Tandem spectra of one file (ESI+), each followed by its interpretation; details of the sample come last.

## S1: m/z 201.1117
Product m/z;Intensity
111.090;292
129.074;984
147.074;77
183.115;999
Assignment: Ion formula probably C10H17O4+. This scan alone may not settle the call. Some main peaks are unassigned, so the spectrum may be mixed. RT = 7.2 min

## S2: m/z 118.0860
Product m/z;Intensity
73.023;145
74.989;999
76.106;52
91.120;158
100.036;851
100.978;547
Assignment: Ion formula probably C5H12NO2+. Some main peaks are unassigned, so the spectrum may be mixed. RT = 7.2 min

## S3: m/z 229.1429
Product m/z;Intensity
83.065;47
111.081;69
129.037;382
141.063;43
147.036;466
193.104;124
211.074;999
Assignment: Ion formula probably C12H21O4+. This scan alone may not settle the call. Some main peaks are unassigned, so the spectrum may be mixed. RT = 7.2 min

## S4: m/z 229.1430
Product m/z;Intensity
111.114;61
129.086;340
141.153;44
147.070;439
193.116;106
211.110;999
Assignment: Ion formula probably C12H21O4+. This scan alone may not settle the call. Some main peaks are unassigned, so the spectrum may be mixed. RT = 7.2 min

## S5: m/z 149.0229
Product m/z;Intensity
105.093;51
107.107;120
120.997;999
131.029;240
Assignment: Ion formula probably C8H5O3+. This scan alone may not settle the call. Some main peaks are unassigned, so the spectrum may be mixed. RT = 7.2 min

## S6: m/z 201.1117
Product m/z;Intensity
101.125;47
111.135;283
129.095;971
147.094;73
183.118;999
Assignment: Ion formula probably C10H17O4+. This scan alone may not settle the call. Some main peaks are unassigned, so the spectrum may be mixed. RT = 7.2 min

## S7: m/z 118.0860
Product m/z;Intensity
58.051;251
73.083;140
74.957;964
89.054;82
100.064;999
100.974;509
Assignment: Ion formula probably C5H12NO2+. Some main peaks are unassigned, so the spectrum may be mixed. RT = 7.2 min

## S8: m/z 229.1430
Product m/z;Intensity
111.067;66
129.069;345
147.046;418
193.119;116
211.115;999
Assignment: Ion formula probably C12H21O4+. This scan alone may not settle the call. Some main peaks are unassigned, so the spectrum may be mixed. RT = 7.2 min

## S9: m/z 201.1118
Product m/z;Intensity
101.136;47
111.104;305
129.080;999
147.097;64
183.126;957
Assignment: Ion formula probably C10H17O4+. This scan alone may not settle the call. Some main peaks are unassigned, so the spectrum may be mixed. RT = 7.2 min

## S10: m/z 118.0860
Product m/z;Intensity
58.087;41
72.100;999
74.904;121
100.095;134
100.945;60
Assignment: Composition C5H12NO2+; not identified further. Some main peaks are unassigned, so the spectrum may be mixed. RT = 7.2 min

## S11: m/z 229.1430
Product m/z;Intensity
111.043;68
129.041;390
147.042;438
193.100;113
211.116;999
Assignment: Ion formula probably C12H21O4+. This scan alone may not settle the call. Some main peaks are unassigned, so the spectrum may be mixed. RT = 7.2 min

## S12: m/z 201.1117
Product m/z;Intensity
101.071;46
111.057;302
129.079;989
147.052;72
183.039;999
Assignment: Ion formula probably C10H17O4+. This scan alone may not settle the call. Some main peaks are unassigned, so the spectrum may be mixed. RT = 7.2 min

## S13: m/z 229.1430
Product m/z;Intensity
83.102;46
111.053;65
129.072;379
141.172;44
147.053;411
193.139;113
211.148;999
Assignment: Composition C12H21O4+; not identified further. This scan alone may not settle the call. Some main peaks are unassigned, so the spectrum may be mixed. RT = 7.2 min

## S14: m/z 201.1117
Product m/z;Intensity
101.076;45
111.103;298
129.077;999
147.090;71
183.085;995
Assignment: Ion formula probably C10H17O4+. This scan alone may not settle the call. Some main peaks are unassigned, so the spectrum may be mixed. RT = 7.3 min

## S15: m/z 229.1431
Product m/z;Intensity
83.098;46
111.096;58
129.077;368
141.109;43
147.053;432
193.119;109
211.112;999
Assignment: Composition C12H21O4+; not identified further. This scan alone may not settle the call. Some main peaks are unassigned, so the spectrum may be mixed. RT = 7.3 min

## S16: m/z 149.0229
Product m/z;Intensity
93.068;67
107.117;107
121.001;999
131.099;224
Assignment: Ion formula probably C8H5O3+. This scan alone may not settle the call. Some main peaks are unassigned, so the spectrum may be mixed. RT = 7.3 min

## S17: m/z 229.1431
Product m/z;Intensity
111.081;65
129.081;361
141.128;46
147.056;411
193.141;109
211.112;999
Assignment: Ion formula probably C12H21O4+. This scan alone may not settle the call. Some main peaks are unassigned, so the spectrum may be mixed. RT = 7.3 min

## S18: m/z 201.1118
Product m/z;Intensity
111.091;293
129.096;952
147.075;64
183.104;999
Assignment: Ion formula probably C10H17O4+. The call may need more than this one scan. Some main peaks are unassigned, so the spectrum may be mixed. RT = 7.3 min

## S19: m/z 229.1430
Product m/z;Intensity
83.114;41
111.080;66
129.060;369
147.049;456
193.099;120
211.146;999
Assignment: Ion formula probably C12H21O4+. This scan alone may not settle the call. Some main peaks are unassigned, so the spectrum may be mixed. RT = 7.3 min

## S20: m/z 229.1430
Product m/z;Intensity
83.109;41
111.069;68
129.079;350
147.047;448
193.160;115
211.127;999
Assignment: Ion formula probably C12H21O4+. This scan alone may not settle the call. Some main peaks are unassigned, so the spectrum may be mixed. RT = 7.3 min

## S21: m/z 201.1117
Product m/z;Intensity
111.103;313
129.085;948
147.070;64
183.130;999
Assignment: Ion formula probably C10H17O4+. This scan alone may not settle the call. Some main peaks are unassigned, so the spectrum may be mixed. RT = 7.4 min

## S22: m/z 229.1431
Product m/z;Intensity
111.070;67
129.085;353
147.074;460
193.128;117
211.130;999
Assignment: Ion formula probably C12H21O4+. RT = 7.4 min

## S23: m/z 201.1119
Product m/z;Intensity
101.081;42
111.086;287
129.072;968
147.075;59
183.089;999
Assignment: Ion formula probably C10H17O4+. This scan alone may not settle the call. Some main peaks are unassigned, so the spectrum may be mixed. RT = 7.4 min

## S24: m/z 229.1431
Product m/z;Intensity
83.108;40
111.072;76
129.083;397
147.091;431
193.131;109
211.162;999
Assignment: Ion formula probably C12H21O4+. This scan alone may not settle the call. Some main peaks are unassigned, so the spectrum may be mixed. RT = 7.4 min

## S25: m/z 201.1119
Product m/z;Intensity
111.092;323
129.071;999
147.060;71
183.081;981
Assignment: Ion formula probably C10H17O4+. This scan alone may not settle the call. Some main peaks are unassigned, so the spectrum may be mixed. RT = 7.4 min

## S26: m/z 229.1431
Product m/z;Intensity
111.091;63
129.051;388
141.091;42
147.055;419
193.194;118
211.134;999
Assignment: Ion C12H21O4+, likely [M+H]+ of C12H20O4; structure open. This scan alone may not settle the call. (p = 0.72). RT = 7.4 min.
Assigned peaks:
- m/z 211.134 C12H19O3+ loss of H2O
- m/z 141.091 C8H13O2+ loss of C4H8O2

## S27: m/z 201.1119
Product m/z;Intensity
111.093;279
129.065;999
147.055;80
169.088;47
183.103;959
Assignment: Ion formula probably C10H17O4+. This scan alone may not settle the call. Some main peaks are unassigned, so the spectrum may be mixed. RT = 7.4 min

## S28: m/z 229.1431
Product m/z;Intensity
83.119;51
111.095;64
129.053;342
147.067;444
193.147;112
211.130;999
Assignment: Ion formula probably C12H21O4+. This scan alone may not settle the call. RT = 7.4 min

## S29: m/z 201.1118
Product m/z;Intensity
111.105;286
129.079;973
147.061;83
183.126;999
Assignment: Ion formula probably C10H17O4+. This scan alone may not settle the call. Some main peaks are unassigned, so the spectrum may be mixed. RT = 7.4 min

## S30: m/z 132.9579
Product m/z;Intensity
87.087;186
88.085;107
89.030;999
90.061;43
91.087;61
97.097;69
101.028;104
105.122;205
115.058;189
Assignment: Reads as inorganic or metal-containing ion. This scan alone may not settle the call. (p = 0.59). RT = 7.4 min

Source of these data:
MS platform: LTQ Orbitrap Velos (Thermo Scientific)
Study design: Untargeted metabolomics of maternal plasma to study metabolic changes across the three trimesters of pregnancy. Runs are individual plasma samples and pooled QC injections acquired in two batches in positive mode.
Run type: pooled QC
Study: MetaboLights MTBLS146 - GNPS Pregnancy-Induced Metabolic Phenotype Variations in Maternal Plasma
Keywords: Homo sapiens
Accession: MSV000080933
